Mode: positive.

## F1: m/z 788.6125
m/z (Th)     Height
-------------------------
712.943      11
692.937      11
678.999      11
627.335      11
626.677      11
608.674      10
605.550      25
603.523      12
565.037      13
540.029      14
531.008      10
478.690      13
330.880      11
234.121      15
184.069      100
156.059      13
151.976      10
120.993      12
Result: Ion formula probably C44H87NO8P+. Eluted at 6.1 min.

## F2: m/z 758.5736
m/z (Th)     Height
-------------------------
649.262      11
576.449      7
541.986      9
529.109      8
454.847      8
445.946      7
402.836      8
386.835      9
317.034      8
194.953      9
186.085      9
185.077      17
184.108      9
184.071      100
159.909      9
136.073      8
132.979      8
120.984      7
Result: The ion is C42H81NO8P+. This scan alone may not settle the call. Eluted at 6.2 min.

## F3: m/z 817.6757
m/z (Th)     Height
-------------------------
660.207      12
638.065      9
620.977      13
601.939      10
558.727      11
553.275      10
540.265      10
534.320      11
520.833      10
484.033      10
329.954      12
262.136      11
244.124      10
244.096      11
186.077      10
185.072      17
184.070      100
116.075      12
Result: Ion formula probably C46H94N2O7P+. This scan alone may not settle the call. Eluted at 6.4 min.

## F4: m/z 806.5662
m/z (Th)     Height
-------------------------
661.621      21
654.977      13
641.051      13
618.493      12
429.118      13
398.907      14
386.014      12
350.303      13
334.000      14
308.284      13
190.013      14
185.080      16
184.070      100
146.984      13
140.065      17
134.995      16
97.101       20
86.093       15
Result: Ion formula probably C46H81NO8P+. Eluted at 6.6 min.

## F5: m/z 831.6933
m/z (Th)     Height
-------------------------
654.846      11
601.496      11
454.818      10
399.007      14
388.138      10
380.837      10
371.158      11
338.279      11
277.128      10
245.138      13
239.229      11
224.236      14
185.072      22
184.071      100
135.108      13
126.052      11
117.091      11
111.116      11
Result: Tentatively the lipid SM 42:0;O4 (C47H97N2O8P, [M+H-H2O]+). Confidence 0.57. Eluted at 6.7 min.
Peak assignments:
- 111.116 = C8H15+
- 117.091 = C6H13O2+
- 224.236 = C15H30N+
- 338.279 = C17H41NO3P+
- 601.496 = C35H70O5P+

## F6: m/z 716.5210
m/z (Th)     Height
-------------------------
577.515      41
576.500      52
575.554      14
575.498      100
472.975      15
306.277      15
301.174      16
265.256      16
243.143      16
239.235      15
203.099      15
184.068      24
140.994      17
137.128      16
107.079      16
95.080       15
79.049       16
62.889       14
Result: Ion formula probably C39H75NO8P+. Likely class: Glycerophospholipids. Confidence 0.87. Eluted at 6.8 min.
Peak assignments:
- 140.994 = C2H6O5P+
- 239.235 = C16H31O+
- 301.174 = C12H30O6P+
- 306.277 = C20H36NO+
- 575.498 = C37H67O4+
- 576.500 = C36H66NO4+
- 577.515 = C37H69O4+

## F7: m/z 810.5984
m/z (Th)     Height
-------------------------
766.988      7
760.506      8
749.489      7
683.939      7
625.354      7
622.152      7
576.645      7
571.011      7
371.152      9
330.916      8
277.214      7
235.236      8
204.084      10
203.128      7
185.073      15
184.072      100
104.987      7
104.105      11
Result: Ion C46H85NO8P+, likely [M+H]+ of C46H84NO8P; structure open. Likely class: Glycerophospholipids. Confidence 0.77. Eluted at 6.9 min.
Peak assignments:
- 203.128 = C10H19O4+
- 277.214 = C18H29O2+
- 576.645 = C40H82N+

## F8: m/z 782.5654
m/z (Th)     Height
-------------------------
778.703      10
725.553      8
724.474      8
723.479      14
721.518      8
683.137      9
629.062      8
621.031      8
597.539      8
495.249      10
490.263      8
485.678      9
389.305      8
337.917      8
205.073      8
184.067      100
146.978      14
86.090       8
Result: Ion formula probably C44H81NO8P+. Much of the strong signal is not assigned to this ion. Eluted at 7.1 min.

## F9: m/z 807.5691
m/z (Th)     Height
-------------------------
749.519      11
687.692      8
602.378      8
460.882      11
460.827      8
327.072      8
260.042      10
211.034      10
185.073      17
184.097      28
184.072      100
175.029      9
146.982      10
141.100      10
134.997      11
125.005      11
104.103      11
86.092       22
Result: Tentatively the lipid PC 38:6 (C46H80NO8P, [M+H]+). What was isolated is the M+1 isotope of that ion. Confidence 0.59. Eluted at 7.2 min.

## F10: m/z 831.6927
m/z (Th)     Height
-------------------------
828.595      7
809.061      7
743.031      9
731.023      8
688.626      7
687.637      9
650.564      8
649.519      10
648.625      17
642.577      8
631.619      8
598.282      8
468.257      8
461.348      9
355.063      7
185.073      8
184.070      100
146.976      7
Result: Ion formula probably C47H96N2O7P+. Eluted at 7.2 min.

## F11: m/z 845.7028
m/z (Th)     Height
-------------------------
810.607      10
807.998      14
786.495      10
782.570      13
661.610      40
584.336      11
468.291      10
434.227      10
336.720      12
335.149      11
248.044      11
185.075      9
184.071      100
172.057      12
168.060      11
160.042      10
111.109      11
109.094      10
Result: Tentatively the lipid PC O-40:2 (C48H94NO7P, [M+NH4]+). This scan alone may not settle the call. Confidence 0.61. Eluted at 7.4 min.
Peak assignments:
- 434.227 = C20H37NO7P+

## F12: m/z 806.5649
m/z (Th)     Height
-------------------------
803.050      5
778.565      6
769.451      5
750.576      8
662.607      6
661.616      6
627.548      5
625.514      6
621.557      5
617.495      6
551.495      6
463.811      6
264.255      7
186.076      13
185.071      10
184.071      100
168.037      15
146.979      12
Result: Ion formula probably C46H81NO8P+. Likely class: Glycerophospholipids. Confidence 0.86. Eluted at 7.6 min.
Peak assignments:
- 661.616 = C43H81O4+
- 750.576 = C44H81NO6P+
- 778.565 = C45H81NO7P+

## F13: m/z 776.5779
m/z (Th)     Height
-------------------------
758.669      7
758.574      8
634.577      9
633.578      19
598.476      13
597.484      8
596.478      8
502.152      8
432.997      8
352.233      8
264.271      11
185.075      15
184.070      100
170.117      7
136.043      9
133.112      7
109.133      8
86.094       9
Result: Ion formula probably C42H83NO9P+. Eluted at 7.9 min.

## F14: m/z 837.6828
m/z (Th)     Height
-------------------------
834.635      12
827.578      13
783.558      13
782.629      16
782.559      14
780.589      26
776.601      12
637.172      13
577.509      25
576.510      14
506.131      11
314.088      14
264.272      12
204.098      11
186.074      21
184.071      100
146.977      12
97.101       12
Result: The ion is C47H95N2NaO6P+. This ion alone may not settle the call. Eluted at 8.0 min.

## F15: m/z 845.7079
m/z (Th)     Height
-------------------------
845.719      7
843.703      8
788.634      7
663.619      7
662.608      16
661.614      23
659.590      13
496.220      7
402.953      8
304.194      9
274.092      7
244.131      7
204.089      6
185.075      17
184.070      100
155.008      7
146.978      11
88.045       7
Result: Ion formula probably C48H98N2O7P+. Eluted at 8.0 min.

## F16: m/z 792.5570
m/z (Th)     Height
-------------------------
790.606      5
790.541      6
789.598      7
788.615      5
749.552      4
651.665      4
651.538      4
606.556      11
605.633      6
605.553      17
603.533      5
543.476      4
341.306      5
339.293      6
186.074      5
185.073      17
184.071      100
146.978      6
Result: Ion C45H79NO8P+, likely [M+H]+ of C45H78NO8P; structure open. Likely class: Glycerophospholipids. Confidence 0.74. Eluted at 8.1 min.
Peak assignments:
- 543.476 = C36H63O3+
- 603.533 = C39H71O4+
- 605.553 = C39H73O4+

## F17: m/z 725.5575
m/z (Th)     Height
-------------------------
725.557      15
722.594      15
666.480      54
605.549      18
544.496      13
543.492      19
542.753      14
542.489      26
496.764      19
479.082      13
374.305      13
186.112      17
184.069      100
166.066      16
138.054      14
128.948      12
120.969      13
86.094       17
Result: Ion formula probably C41H78N2O6P+. Eluted at 8.2 min.

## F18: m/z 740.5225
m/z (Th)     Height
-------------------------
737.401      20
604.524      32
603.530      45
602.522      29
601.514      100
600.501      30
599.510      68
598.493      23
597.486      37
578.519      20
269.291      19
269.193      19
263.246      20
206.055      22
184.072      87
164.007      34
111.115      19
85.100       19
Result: Ion formula probably C41H75NO8P+. Eluted at 8.5 min.

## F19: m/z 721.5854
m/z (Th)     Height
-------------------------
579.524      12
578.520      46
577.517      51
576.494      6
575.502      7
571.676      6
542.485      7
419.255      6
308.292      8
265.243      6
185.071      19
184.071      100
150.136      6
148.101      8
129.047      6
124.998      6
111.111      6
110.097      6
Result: Tentatively the lipid PC O-31:1 (C39H78NO7P, [M+NH4]+). Confidence 0.57. Eluted at 8.5 min.
Peak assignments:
- 110.097 = C7H12N+
- 308.292 = C20H38NO+
- 576.494 = C36H66NO4+
- 578.520 = C33H73NO4P+

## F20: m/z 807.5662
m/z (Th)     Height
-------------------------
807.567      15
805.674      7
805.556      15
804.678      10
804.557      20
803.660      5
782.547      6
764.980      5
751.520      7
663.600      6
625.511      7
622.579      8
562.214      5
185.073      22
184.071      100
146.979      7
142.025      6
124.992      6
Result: Ion formula probably C45H80N2O8P+. Eluted at 8.6 min.
Peak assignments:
- 142.025 = C2H9NO4P+
- 807.567 = C45H80N2O8P+ precursor

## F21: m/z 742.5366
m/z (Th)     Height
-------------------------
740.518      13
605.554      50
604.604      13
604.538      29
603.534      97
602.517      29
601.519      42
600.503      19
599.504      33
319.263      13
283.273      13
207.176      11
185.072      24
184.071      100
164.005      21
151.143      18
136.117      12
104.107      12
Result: Ion formula probably C41H77NO8P+. Eluted at 8.6 min.

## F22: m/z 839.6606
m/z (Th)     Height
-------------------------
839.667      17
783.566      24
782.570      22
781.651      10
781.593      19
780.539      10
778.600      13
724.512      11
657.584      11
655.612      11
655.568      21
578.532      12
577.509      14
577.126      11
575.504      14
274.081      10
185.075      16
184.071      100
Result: Tentatively the lipid PC O-40:5 (C48H88NO7P, [M+NH4]+). This scan alone may not settle the call. Confidence 0.69. Eluted at 8.6 min.
Peak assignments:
- 274.081 = C11H17NO5P+
- 655.568 = C43H75O4+
- 781.651 = C46H90N2O5P+
- 839.667 = C48H92N2O7P+ precursor

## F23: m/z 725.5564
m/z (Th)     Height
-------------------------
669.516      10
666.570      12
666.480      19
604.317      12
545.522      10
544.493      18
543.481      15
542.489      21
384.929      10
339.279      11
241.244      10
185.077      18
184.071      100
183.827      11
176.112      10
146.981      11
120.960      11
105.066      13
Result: Ion formula probably C41H78N2O6P+. Confidence 0.57. Eluted at 8.7 min.
Peak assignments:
- 105.066 = C3H9N2O2+
- 666.480 = C38H69NO6P+
- 669.516 = C39H74O6P+

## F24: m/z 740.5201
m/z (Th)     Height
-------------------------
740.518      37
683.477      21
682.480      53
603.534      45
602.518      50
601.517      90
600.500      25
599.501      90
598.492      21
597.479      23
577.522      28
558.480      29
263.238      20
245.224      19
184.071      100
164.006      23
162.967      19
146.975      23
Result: Ion formula probably C41H75NO8P+. Likely class: Glycerophospholipids. Confidence 0.74. Eluted at 8.9 min.
Peak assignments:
- 245.224 = C18H29+
- 263.238 = C18H31O+
- 598.492 = C35H69NO4P+
- 599.501 = C39H67O4+
- 600.500 = C38H66NO4+
- 601.517 = C39H69O4+
- 603.534 = C39H71O4+
- 682.480 = C38H69NO7P+
- 740.518 = C41H75NO8P+ precursor

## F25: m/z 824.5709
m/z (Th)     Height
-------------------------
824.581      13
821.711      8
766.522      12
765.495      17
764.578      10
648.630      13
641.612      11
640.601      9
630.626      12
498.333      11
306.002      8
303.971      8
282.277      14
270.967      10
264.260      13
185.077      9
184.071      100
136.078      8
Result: Ion formula probably C44H84NNaO9P+. This scan alone may not settle the call. Confidence 0.72. Eluted at 9.0 min.
Peak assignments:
- 282.277 = C18H36NO+
- 648.630 = C42H82NO3+

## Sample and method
Instrument: maXis
Run type: blank
Project: 3D WinCF Tubes
Tags: cystic fibrosis
Accession: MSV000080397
